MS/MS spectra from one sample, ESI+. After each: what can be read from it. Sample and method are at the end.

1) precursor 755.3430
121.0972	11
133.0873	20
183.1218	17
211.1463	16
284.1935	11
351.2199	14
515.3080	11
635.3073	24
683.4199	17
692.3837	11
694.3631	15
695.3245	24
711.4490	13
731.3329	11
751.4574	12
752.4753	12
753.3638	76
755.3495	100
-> Best ion formula, uncertain: C35H56NaO16+. This ion alone may not settle the call. Elutes at 5.7 min.

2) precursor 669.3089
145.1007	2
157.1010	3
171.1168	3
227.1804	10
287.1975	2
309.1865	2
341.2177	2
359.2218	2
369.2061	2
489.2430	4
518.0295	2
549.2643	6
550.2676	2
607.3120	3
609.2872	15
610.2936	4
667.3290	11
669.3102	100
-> Best ion formula, uncertain: C31H50NaO14+. Estimated probability 0.71. Elutes at 5.7 min.
Peaks:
- 145.1007 C11H13+
- 157.1010 C12H13+
- 171.1168 C13H15+
- 227.1804 C17H23+
- 287.1975 C17H28NaO2+
- 309.1865 C21H25O2+
- 341.2177 C15H33O8+
- 359.2218 C22H31O4+
- 489.2430 C25H38NaO8+
- 549.2643 C27H42NaO10+
- 607.3120 C30H48NaO11+
- 609.2872 C29H46NaO12+
- 669.3102 C31H50NaO14+ (precursor)

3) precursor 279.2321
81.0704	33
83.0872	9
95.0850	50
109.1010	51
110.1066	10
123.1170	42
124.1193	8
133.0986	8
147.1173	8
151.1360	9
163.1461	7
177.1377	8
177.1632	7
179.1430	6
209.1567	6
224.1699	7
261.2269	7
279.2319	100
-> Likely the lipid FA 18:3 (C18H30O2, [M+H]+). Estimated probability 0.75. Elutes at 5.7 min.
Peaks:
- 81.0704 C6H9+
- 95.0850 C7H11+
- 109.1010 C8H13+
- 123.1170 C9H15+
- 147.1173 C11H15+
- 177.1632 C13H21+
- 179.1430 C12H19O+
- 279.2319 C18H31O2+ (precursor)

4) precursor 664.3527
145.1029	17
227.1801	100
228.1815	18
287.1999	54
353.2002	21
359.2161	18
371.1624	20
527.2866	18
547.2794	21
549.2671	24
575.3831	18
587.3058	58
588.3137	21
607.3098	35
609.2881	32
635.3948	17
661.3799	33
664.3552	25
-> Best ion formula, uncertain: C31H54NO14+. This ion alone may not settle the call. Estimated probability 0.77. Elutes at 5.8 min.
Peaks:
- 227.1801 C17H23+
- 287.1999 C19H27O2+
- 353.2002 C22H27NO3+•
- 527.2866 C27H43O10+
- 547.2794 C29H41NO9+•
- 549.2671 C29H41O10+
- 587.3058 C29H47O12+
- 588.3137 C29H48O12+•
- 664.3552 C31H54NO14+ (precursor)

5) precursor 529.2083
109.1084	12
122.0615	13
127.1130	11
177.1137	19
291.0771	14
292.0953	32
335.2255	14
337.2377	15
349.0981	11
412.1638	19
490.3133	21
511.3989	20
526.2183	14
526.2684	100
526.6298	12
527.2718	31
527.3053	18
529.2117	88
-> Composition C32H30N2NaO4+; not identified further. This ion alone may not settle the call. Elutes at 5.8 min.

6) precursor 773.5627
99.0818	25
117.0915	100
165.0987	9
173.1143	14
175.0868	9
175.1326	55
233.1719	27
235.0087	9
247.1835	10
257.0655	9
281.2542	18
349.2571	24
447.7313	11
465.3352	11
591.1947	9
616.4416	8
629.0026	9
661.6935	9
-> Best ion formula, uncertain: C39H81O14+. Estimated probability 0.57. Elutes at 5.8 min.
Possible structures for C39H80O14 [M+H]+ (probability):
- CC(O)COC(C)COC(C)COC(C)COC(C)COC(C)COC(C)COC(C)COC(C)COC(C)COC(C)COC(C)COC(C)CO, p=38%
- none of these, p=62%
Peaks:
- 117.0915 C6H13O2+
- 175.1326 C9H19O3+
- 235.0087 C7H7O9+
- 257.0655 C11H13O7+
- 349.2571 C18H37O6+

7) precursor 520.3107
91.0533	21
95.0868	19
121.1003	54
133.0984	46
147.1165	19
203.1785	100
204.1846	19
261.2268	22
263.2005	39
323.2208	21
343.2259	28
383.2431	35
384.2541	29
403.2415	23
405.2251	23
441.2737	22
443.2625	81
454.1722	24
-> Best ion formula, uncertain: C25H46NO10+. A better scan would help confirm this. Estimated probability 0.83. Elutes at 5.8 min.
Peaks:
- 91.0533 C7H7+
- 121.1003 C9H13+
- 147.1165 C11H15+
- 203.1785 C15H23+
- 263.2005 C17H27O2+
- 323.2208 C19H31O4+
- 343.2259 C22H31O3+
- 383.2431 C21H35O6+
- 384.2541 C24H34NO3+
- 405.2251 C23H33O6+
- 441.2737 C23H39NO7+•
- 443.2625 C23H39O8+

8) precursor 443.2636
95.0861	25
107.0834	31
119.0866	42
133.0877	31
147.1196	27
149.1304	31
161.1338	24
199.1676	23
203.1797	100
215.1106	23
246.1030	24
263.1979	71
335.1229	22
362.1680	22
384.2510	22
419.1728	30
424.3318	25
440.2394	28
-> Best ion formula, uncertain: C23H39O8+. Much of the strong signal is not assigned to this ion. Elutes at 5.8 min.

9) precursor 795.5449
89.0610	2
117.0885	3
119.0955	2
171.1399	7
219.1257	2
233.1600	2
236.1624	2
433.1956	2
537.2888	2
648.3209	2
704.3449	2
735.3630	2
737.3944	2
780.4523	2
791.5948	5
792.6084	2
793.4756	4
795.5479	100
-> Best ion formula, uncertain: C39H80NaO14+. This ion alone may not settle the call. Elutes at 5.8 min.

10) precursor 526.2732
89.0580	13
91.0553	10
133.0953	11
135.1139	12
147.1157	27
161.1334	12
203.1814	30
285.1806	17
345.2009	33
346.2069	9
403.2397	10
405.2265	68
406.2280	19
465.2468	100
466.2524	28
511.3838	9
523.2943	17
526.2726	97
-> Fragments with one fitting formula: 161.1334 C12H17+. No confident formula. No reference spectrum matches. Elutes at 5.8 min.

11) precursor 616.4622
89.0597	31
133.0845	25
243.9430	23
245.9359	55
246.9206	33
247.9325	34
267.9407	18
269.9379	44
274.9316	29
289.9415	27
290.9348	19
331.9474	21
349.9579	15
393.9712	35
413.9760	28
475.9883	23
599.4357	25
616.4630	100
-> Best ion formula, uncertain: C30H66NO11+. Much of the strong signal is not assigned to this ion. Elutes at 5.8 min.

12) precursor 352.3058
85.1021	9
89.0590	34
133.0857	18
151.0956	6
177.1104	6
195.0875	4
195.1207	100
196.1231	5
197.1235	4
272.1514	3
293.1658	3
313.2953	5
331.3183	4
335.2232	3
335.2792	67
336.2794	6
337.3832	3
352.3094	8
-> Composition C18H42NO5+; not identified further. This ion alone may not settle the call. Estimated probability 0.93. Elutes at 5.8 min.
Peaks:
- 85.1021 C6H13+
- 151.0956 C6H15O4+
- 335.2792 C18H39O5+
- 352.3094 C18H42NO5+ (precursor)

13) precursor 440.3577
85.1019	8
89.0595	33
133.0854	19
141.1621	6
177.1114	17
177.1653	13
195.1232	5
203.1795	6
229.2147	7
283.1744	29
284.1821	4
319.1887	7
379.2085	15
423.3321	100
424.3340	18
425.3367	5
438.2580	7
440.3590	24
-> [M+NH4]+ of C22H46O7; a weak lead is CCCCCCCCCCOCCOCCOCCOCCOCCOCCO or something close to it. Likely class: Organooxygen compounds. Estimated probability 0.61. Elutes at 5.9 min.
Possible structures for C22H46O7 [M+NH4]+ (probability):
- CCCCCCCCCCOCCOCCOCCOCCOCCOCCO, p=61%
- CC(C)CCCCCCCOCCOCCOCCOCCOCCOCCO, p=5%
- CCCCCC(CCC)COCCOCCOCCOCCOCCOCCO, p=3%
- none of these, p=31%
Peaks:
- 85.1019 C6H13+
- 89.0595 C4H9O2+
- 177.1114 C8H17O4+
- 195.1232 C8H19O5+
- 203.1795 C15H23+
- 283.1744 C12H27O7+
- 423.3321 C22H47O7+
- 440.3590 C22H50NO7+ (precursor)

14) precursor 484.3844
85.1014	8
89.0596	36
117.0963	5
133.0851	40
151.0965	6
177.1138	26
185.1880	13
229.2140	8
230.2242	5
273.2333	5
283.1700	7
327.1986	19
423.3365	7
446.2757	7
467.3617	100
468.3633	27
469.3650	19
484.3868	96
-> Best ion formula, uncertain: C24H54NO8+. A better scan would help confirm this. Elutes at 5.9 min.

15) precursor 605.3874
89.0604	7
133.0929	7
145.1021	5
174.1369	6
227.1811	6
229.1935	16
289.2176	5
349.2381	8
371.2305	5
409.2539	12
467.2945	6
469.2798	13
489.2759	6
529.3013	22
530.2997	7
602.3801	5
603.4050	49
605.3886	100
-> Composition C29H58NaO11+; not identified further. This ion alone may not settle the call. Elutes at 5.9 min.

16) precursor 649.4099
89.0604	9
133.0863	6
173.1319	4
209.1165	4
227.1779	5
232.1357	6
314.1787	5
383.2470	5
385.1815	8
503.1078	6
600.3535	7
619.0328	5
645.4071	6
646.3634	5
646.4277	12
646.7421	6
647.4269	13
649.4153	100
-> Best ion formula, uncertain: C31H62NaO12+. This ion alone may not settle the call. Elutes at 5.9 min.

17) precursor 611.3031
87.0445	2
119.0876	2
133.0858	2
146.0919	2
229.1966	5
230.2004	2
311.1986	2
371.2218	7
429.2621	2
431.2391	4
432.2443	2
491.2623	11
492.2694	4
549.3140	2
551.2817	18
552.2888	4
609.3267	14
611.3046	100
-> Best ion formula, uncertain: C29H48NaO12+. A better scan would help confirm this. Estimated probability 0.86. Elutes at 5.9 min.
Peaks:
- 87.0445 C4H7O2+
- 431.2391 C23H36NaO6+
- 551.2817 C27H44NaO10+
- 552.2888 C27H45NaO10+•
- 611.3046 C29H48NaO12+ (precursor)

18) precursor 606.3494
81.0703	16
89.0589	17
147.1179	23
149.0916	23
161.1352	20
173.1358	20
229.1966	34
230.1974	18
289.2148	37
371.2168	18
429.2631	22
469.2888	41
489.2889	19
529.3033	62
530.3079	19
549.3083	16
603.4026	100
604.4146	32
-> Best ion formula, uncertain: C29H52NO12+. A better scan would help confirm this. Elutes at 5.9 min.

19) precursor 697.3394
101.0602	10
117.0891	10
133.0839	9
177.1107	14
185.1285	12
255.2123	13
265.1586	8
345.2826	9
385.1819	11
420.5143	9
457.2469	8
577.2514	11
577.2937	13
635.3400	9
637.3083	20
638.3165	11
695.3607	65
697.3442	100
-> Best ion formula, uncertain: C33H54NaO14+. A better scan would help confirm this. Elutes at 6.0 min.

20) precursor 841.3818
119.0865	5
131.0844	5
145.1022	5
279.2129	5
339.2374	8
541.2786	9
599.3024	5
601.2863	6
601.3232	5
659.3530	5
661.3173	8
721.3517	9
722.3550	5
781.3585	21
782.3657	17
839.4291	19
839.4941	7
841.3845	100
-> Best ion formula, uncertain: C39H62NaO18+. This ion alone may not settle the call. Elutes at 6.0 min.

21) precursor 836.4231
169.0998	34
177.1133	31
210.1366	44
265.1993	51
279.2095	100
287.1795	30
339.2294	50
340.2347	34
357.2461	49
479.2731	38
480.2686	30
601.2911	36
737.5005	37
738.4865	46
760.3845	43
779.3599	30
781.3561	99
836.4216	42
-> Best ion formula, uncertain: C39H66NO18+. A better scan would help confirm this. Estimated probability 0.79. Elutes at 6.0 min.
Peaks:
- 265.1993 C13H29O5+
- 279.2095 C21H27+
- 287.1795 C22H23+
- 340.2347 C15H34NO7+
- 357.2461 C26H31N+•
- 760.3845 C37H60O16+•
- 779.3599 C35H57NO18+•
- 836.4216 C39H66NO18+ (precursor)

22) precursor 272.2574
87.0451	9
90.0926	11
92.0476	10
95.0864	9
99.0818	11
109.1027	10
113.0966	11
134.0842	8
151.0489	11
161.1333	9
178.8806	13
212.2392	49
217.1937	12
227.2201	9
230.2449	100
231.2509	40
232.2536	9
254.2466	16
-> Neutral losses: H2O to 254.2466. Fragments with one fitting formula: 113.0966 C7H13O+. No confident formula. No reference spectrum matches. Elutes at 6.0 min.

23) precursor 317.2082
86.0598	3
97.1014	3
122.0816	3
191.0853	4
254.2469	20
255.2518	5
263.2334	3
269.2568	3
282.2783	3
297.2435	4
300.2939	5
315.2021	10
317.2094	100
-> Composition C18H30NaO3+; not identified further. This ion alone may not settle the call. Elutes at 6.0 min.

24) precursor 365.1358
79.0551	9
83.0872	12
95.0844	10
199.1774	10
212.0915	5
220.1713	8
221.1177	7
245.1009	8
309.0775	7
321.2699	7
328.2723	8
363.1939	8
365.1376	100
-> Best ion formula, uncertain: C20H22NaO5+. A better scan would help confirm this. Elutes at 6.0 min.

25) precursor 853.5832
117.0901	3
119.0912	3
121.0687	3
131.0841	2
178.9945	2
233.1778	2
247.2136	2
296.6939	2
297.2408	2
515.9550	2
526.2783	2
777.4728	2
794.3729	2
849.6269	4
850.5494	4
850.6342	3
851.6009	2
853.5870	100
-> Best ion formula, uncertain: C42H86NaO15+. This ion alone may not settle the call. Elutes at 6.0 min.

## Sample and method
Sample origin: Homo sapiens
Mass spectrometer: maXis impact HD
Extract: 90% ethanol-water
Method: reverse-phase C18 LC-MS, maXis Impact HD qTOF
Material: stool (fecal swab)
Project: American Gut Phase 1 - Metabolomics
Accession: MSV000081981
